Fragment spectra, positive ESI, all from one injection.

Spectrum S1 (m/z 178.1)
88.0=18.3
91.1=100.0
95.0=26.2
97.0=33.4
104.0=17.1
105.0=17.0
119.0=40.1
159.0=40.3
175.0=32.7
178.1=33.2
Best ion formula, uncertain: C11H16NO+. Elutes at 1.8 min.

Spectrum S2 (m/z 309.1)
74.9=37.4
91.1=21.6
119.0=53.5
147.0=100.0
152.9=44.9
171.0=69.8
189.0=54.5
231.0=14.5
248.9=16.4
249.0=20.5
C15H17O7+; most likely C15H16O7 as [M+H]+. No structure assigned. Elutes at 2.5 min.

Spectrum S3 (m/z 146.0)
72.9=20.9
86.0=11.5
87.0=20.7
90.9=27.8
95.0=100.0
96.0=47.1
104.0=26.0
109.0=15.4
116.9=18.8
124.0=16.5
Reads as inorganic or metal-containing ion. A better scan would help confirm this. Elutes at 2.8 min.

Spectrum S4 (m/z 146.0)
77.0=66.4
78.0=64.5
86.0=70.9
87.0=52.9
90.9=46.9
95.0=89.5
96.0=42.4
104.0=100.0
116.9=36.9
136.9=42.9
Reads as inorganic or metal-containing ion. A better scan would help confirm this. Elutes at 1.6 min.

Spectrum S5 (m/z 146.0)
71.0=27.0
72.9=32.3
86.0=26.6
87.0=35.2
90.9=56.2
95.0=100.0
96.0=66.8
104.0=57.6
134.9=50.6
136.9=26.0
Reads as inorganic or metal-containing ion. A better scan would help confirm this. Elutes at 2.3 min.

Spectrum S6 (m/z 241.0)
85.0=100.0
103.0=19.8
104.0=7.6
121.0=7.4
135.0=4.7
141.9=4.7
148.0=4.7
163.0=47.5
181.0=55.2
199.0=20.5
Reads as inorganic or metal-containing ion. Elutes at 1.6 min.

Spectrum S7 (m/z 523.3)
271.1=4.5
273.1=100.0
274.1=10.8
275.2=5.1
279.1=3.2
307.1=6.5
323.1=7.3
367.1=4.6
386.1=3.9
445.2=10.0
Best ion formula, uncertain: C27H43N2O8+. This ion alone may not settle the call. Elutes at 3.0 min.

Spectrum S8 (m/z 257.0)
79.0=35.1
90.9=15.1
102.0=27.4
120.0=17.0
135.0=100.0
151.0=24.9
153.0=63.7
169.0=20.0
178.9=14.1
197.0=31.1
Reads as inorganic or metal-containing ion. Elutes at 2.5 min.

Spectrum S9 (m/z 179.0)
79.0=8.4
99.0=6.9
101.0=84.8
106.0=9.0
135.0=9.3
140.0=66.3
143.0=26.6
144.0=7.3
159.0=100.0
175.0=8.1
Best ion formula, uncertain: C4H12NaO2S2+. A better scan would help confirm this. Elutes at 1.2 min.

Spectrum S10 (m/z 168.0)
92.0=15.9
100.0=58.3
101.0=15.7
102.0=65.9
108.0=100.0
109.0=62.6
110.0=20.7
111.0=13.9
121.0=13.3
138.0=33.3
Probably not a sample metabolite as such: magnesium adduct ion, MgC5H8N2OS+. Elutes at 2.3 min.

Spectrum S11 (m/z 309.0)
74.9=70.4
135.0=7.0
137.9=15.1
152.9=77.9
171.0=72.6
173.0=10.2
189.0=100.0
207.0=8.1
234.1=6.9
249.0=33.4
Reads as inorganic or metal-containing ion. Elutes at 2.8 min.

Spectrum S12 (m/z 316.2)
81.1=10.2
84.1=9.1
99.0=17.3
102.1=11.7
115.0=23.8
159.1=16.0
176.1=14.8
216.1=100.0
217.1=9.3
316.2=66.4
Best ion formula, uncertain: C16H30NO5+. Elutes at 2.0 min.
Ranked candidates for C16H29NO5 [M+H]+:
COC(=O)CCC(=O)OCCN1C(C)(C)CC(O)CC1(C)C (0.31)
C=C(CC(=O)OC)OOCCN1C(C)(C)CC(O)CC1(C)C (0.16)
other (0.53)

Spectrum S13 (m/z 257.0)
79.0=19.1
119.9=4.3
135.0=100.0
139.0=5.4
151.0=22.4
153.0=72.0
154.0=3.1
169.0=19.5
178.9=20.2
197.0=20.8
Reads as inorganic or metal-containing ion. Elutes at 1.5 min.

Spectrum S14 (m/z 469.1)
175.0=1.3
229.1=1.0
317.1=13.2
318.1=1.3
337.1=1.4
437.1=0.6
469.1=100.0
Likely Gaultherin, COC(=O)c1ccccc1OC1OC(COC2OCC(O)C(O)C2O)C(O)C(O)C1O or a close isomer (C19H26O12, [M+Na]+). Class: Organooxygen compounds. Elutes at 2.1 min.
Ranked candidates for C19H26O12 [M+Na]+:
Gaultherin, COC(=O)c1ccccc1OC1OC(COC2OCC(O)C(O)C2O)C(O)C(O)C1O (0.40)
other (0.60)

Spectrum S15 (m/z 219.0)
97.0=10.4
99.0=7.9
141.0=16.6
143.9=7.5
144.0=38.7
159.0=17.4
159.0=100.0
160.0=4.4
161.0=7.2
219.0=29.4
Reads as inorganic or metal-containing ion. A better scan would help confirm this. Elutes at 0.7 min.

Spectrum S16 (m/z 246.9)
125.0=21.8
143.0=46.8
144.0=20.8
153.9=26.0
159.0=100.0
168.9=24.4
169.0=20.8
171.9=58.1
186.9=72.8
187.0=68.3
Reads as inorganic or metal-containing ion. A better scan would help confirm this. Elutes at 2.5 min.

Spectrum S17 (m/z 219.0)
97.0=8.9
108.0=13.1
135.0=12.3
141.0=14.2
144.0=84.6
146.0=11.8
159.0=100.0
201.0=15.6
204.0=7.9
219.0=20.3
Reads as inorganic or metal-containing ion. A better scan would help confirm this. Elutes at 1.4 min.

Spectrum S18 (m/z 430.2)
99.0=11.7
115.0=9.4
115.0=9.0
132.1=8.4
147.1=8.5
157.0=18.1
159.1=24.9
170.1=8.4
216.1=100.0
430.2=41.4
[M+H]+ of C21H35NO8; best candidate, uncertain: COC(=O)CCC(=O)OCCN1C(C)(C)CC(OC(=O)CCC(=O)OC)CC1(C)C. A better scan would help confirm this. Elutes at 2.4 min.
Ranked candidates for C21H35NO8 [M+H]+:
COC(=O)CCC(=O)OCCN1C(C)(C)CC(OC(=O)CCC(=O)OC)CC1(C)C (0.66)
other (0.34)

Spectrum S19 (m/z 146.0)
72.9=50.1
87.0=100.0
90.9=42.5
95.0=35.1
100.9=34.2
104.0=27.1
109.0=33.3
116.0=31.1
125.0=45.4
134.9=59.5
Reads as inorganic or metal-containing ion. A better scan would help confirm this. Elutes at 0.8 min.

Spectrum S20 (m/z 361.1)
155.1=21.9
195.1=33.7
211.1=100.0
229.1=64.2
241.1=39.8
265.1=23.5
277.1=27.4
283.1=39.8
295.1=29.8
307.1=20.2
Tentatively CC(=O)c1c(C)cc2cccc(O)c2c1OC1OC(CO)C(O)C(O)C1O or a related isomer (C19H22O8, [M+H-H2O]+). Class: Organooxygen compounds. Elutes at 2.6 min.
Ranked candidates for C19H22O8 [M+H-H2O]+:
CC(=O)c1c(C)cc2cccc(O)c2c1OC1OC(CO)C(O)C(O)C1O (0.59)
CC(=O)c1c(C)cc2cccc(OC3OC(CO)C(O)C(O)C3O)c2c1O (0.12)
other (0.29)

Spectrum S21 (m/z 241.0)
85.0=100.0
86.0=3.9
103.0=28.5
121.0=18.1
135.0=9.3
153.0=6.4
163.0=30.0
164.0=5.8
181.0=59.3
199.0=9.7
Reads as inorganic or metal-containing ion. Elutes at 0.8 min.

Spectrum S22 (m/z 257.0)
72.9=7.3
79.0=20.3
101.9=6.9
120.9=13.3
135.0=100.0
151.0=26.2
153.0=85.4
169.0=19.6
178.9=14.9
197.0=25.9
Reads as inorganic or metal-containing ion. Elutes at 2.0 min.

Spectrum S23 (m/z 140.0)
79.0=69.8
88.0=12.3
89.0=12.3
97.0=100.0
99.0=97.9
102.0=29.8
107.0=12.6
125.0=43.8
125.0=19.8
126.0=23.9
Best ion formula, uncertain: C2H7NO4P+. A better scan would help confirm this. Elutes at 0.6 min.

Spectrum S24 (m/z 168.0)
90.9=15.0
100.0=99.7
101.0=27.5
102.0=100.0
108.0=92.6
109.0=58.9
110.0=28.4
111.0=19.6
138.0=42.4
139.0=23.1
Probably not a sample metabolite as such: magnesium adduct ion, MgC5H8N2OS+. Elutes at 0.7 min.

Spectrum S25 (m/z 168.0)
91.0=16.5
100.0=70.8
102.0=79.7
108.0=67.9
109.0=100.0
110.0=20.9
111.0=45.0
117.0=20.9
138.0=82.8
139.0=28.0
Probably not a sample metabolite as such: magnesium adduct ion, MgC5H8N2OS+. Elutes at 1.7 min.

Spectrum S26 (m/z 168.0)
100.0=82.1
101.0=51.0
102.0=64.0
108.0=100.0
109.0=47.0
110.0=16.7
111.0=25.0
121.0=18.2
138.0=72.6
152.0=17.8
Probably not a sample metabolite as such: magnesium adduct ion, MgC5H8N2OS+. Elutes at 2.8 min.

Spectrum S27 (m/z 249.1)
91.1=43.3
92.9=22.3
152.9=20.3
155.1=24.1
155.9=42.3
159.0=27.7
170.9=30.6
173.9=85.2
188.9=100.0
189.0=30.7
Best ion formula, uncertain: C15H21O3+. Elutes at 3.0 min.

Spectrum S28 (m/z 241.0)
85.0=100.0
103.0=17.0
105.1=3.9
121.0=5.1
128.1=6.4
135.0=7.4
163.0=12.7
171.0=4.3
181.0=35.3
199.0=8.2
Reads as inorganic or metal-containing ion. Elutes at 2.5 min.

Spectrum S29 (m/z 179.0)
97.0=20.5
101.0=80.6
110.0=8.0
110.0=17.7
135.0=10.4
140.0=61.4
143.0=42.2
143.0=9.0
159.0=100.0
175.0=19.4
Best ion formula, uncertain: C4H12NaO2S2+. A better scan would help confirm this. Elutes at 1.6 min.

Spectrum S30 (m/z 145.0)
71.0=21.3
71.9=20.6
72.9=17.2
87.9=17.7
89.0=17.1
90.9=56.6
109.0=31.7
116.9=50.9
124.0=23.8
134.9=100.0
Reads as inorganic or metal-containing ion. Elutes at 0.6 min.

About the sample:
Instrument: Maxis II HD Bruker q-TOF
This injection: run type: standard
Project: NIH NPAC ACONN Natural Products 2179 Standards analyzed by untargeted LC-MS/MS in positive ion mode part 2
